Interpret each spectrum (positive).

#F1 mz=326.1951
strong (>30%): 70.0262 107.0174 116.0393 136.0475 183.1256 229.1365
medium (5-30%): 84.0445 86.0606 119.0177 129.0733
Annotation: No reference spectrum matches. No confident formula. Fragments with one fitting formula: 86.0606 C4H8NO+, 84.0445 C4H6NO+. Elutes at 128 s.

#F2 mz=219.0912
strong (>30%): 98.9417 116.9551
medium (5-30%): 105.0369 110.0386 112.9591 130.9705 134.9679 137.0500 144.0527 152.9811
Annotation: Likely inorganic or metal-containing ion. Elutes at 107 s.

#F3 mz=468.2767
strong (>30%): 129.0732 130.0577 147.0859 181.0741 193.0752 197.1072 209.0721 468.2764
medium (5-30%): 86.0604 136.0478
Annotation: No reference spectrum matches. No confident formula. Fragments with one fitting formula: 86.0604 C4H8NO+. Elutes at 129 s.

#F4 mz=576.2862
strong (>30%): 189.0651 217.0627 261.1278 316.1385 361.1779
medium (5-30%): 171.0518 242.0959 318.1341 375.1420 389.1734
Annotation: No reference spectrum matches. No confident formula. Elutes at 131 s.

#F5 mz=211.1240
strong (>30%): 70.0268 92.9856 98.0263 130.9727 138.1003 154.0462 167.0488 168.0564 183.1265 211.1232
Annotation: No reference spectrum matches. No confident formula. Elutes at 114 s.

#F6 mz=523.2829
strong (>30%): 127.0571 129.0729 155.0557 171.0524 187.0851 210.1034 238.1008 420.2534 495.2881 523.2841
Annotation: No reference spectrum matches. No confident formula. Neutral losses: CO to 495.2881. Elutes at 142 s.

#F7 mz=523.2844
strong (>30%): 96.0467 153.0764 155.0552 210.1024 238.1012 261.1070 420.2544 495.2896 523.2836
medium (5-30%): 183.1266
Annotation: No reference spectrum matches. No confident formula. Neutral losses: CO to 495.2896. Elutes at 115 s.

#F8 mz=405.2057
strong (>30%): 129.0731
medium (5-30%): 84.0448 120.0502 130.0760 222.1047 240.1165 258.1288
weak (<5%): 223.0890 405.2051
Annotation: Reads as magnesium adduct ion (MgC14H34N2O8Na+). Elutes at 135 s.

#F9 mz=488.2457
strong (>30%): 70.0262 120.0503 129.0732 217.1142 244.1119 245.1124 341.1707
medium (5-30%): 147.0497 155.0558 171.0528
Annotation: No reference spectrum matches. No confident formula. Elutes at 132 s.

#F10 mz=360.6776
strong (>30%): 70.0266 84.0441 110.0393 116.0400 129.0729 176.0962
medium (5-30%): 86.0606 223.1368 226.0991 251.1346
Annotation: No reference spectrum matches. No confident formula. Fragments with one fitting formula: 86.0606 C4H8NO+, 84.0441 C4H6NO+. Elutes at 119 s.

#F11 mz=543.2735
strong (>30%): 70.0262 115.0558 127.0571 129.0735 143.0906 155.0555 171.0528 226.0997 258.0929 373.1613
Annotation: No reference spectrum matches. No confident formula. Elutes at 134 s.

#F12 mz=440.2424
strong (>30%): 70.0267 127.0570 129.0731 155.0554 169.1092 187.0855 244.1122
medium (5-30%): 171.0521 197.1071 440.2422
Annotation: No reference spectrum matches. No confident formula. Elutes at 135 s.

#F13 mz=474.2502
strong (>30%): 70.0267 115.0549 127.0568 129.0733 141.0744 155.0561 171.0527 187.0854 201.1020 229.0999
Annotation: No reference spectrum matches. No confident formula. Elutes at 130 s.

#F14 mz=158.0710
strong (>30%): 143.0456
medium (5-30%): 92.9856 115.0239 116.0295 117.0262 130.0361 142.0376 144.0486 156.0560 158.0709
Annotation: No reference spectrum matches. No confident formula. Fragments with one fitting formula: 156.0560 C9H6N3+, 143.0456 C5H7N2O3+. Elutes at 108 s.

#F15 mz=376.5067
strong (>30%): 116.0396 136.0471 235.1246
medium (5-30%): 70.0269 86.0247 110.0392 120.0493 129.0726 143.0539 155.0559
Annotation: Likely inorganic or metal-containing ion. A better scan would help confirm this. Elutes at 121 s.

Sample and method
Study organism: Skin microbe isolates
Instrument: impact HD
Medium: TSB
Setting: human skin isolate
Material: culture extract of skin isolate
Extract: SPE HLB, 100% MeOH elution
Title: Human Skin Microbiome Isolates
